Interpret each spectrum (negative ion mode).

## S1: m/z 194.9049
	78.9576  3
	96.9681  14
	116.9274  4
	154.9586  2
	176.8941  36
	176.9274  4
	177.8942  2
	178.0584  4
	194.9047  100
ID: Likely inorganic or metal-containing ion. RT = 13.2 min Energy setting: 35.

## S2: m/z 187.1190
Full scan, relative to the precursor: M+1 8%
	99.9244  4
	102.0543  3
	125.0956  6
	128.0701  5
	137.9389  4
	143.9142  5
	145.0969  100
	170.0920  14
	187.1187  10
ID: [M-H]- of C7H16N4O2; best candidate, uncertain: Homoarginine, N=C(N)NCCCCC(N)C(=O)O. RT = 12.9 min Energy setting: 35.

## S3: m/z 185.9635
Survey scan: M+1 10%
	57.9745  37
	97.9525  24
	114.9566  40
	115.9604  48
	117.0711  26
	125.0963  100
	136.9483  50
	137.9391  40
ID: Likely inorganic or metal-containing ion. RT = 12.8 min Energy setting: 35.

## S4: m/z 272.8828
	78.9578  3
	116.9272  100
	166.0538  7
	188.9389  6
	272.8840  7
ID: Likely inorganic or metal-containing ion. RT = 13.2 min Energy setting: 35.

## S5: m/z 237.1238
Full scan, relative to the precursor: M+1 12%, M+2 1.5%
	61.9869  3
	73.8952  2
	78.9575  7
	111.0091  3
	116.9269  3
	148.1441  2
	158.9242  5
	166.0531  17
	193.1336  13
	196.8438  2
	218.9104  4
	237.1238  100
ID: Ion formula probably C12H17N2O3-. A better scan would help confirm this. RT = 12.7 min Energy setting: 35.

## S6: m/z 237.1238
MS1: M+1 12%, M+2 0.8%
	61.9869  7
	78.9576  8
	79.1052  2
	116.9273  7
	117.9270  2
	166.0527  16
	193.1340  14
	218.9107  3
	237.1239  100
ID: Ion formula probably C12H17N2O3-. A better scan would help confirm this. RT = 11.9 min Energy setting: 35.

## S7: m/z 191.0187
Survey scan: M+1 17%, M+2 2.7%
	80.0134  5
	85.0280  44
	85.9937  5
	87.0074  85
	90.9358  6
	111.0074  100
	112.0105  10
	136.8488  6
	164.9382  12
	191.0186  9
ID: Composition C6H7O7-; not identified further. A better scan would help confirm this. RT = 12.5 min Energy setting: 35.

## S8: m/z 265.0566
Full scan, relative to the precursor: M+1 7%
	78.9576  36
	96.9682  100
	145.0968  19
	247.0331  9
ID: Likely inorganic or metal-containing ion. RT = 12.1 min Energy setting: 35.

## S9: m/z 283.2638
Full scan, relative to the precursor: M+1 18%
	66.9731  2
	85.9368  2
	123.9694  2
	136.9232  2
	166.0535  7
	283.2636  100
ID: Composition C18H35O2-; not identified further. RT = 12.7 min Energy setting: 35.

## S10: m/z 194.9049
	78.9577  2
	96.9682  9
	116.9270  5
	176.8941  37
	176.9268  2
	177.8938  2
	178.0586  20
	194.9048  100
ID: Likely inorganic or metal-containing ion. RT = 12.8 min Energy setting: 35.

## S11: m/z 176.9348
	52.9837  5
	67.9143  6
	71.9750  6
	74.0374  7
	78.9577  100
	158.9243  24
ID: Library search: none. No confident formula. Neutral losses: H3PO4 to 78.9577. The spectrum may be mixed. RT = 11.9 min Energy setting: 35.

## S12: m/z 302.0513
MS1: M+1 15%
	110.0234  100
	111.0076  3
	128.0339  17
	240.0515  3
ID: Composition C11H12NO9-; not identified further. Another ion of the same compound would help confirm this. RT = 12.3 min Energy setting: 35.

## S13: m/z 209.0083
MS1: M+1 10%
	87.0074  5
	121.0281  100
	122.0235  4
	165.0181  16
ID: Ion formula probably C9H5O6-. A better scan would help confirm this. RT = 12.4 min Energy setting: 35.

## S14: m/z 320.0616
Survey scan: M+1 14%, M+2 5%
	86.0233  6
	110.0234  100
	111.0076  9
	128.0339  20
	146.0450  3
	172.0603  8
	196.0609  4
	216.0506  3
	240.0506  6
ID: Ion formula probably C11H14NO10-. Another ion of the same compound would help confirm this. RT = 12.7 min Energy setting: 35.

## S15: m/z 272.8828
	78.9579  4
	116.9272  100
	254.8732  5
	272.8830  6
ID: Likely inorganic or metal-containing ion. RT = 12.8 min Energy setting: 35.

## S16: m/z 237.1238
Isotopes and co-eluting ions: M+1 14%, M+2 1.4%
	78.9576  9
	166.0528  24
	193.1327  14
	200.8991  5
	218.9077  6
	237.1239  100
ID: Ion formula probably C12H17N2O3-. A better scan would help confirm this. RT = 13.1 min Energy setting: 35.

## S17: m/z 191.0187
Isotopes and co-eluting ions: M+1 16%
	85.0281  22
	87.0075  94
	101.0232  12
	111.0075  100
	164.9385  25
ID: Composition C6H7O7-; not identified further. A better scan would help confirm this. RT = 12.9 min Energy setting: 35.

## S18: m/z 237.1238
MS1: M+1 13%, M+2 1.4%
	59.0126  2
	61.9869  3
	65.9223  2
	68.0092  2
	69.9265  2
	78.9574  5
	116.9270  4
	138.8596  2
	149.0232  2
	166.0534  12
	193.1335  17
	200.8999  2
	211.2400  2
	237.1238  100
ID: Ion formula probably C12H17N2O3-. A better scan would help confirm this. RT = 12.3 min Energy setting: 35.

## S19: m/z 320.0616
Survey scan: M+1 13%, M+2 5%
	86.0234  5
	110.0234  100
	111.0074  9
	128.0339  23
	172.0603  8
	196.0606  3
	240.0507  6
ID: Ion formula probably C11H14NO10-. Another ion of the same compound would help confirm this. RT = 12.3 min Energy setting: 35.

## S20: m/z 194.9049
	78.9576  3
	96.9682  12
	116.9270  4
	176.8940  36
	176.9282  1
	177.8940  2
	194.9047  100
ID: Likely inorganic or metal-containing ion. RT = 12.2 min Energy setting: 35.

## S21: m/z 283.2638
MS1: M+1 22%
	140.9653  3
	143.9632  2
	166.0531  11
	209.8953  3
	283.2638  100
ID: Composition C18H35O2-; not identified further. RT = 13.1 min Energy setting: 35.

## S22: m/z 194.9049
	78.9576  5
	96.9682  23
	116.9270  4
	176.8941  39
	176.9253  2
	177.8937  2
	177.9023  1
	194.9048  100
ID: Likely inorganic or metal-containing ion. RT = 11.8 min Energy setting: 35.

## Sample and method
Organism or sample type: Mus musculus
Acquired on: Thermo Q Exactive Orbitrap
Preparation in this study: Tissue homogenized in 80% methanol by bead mill, serum extracted with methanol, dried and reconstituted in 50% acetonitrile; ZIC-pHILIC UHPLC on Q Exactive Orbitrap, polarity switching.
Sample metadata: time: embryonic day 10; genotype: wild type dam; material: fetal brain; treatment: 13C-glucose infusion of dam for 3 hours; health: normal pregnancy (euglycemic)
Project: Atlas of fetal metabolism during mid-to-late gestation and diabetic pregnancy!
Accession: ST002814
